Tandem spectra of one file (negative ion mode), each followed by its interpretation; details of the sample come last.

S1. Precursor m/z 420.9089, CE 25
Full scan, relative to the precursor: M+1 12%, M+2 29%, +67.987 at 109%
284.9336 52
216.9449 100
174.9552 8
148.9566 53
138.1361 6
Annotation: Likely inorganic or metal-containing ion. Confidence 0.80. Retention 913 s.

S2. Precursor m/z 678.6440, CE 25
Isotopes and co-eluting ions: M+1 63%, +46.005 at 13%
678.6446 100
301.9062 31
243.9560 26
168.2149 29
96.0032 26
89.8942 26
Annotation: Likely inorganic or metal-containing ion. Confidence 0.65. Retention 914 s.

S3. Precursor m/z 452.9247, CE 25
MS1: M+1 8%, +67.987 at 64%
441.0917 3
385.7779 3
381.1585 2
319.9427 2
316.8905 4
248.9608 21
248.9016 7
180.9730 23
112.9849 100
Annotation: Likely inorganic or metal-containing ion. Confidence 0.80. Retention 914 s.

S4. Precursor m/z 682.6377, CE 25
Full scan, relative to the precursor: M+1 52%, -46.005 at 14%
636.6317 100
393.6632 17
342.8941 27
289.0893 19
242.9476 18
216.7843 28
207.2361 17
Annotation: Losses from the precursor: CH2O2 to 636.6317. Composition C42H84NO5-; not identified further. Retention 914 s.

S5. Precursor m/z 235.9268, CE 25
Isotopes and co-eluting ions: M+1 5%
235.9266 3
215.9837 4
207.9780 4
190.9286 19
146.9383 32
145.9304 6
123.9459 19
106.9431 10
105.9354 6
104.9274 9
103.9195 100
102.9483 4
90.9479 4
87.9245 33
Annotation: Likely inorganic or metal-containing ion. Confidence 0.80. Retention 915 s.

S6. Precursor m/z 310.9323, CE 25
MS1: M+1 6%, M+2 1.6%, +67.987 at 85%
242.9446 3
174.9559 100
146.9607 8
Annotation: Likely inorganic or metal-containing ion. Confidence 0.80. Retention 915 s.

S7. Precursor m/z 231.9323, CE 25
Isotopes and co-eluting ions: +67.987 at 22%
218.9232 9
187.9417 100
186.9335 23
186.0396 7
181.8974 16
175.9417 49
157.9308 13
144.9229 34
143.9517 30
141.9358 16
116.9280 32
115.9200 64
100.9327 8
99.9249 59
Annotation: Likely inorganic or metal-containing ion. Confidence 0.80. Retention 915 s.

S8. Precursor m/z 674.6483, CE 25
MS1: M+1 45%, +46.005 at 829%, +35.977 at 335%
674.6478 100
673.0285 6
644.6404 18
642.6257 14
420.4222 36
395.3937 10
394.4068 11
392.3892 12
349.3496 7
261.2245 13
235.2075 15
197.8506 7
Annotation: Tentatively the lipid Cer 44:2;O2 (C44H85NO3, [M-H]-). Retention 915 s.

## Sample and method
Organism or sample type: Homo sapiens
Acquired on: ABI Sciex 6600 TripleTOF
Run details: strain: PLC/PRF/5 (PLC) hepatocellular carcinoma cell line; genotype: wild type; material: Cultured cells; chromatography: HILIC; ACQUITY UPLC BEH Amide (100 x 2.1mm,1.7um)
Study: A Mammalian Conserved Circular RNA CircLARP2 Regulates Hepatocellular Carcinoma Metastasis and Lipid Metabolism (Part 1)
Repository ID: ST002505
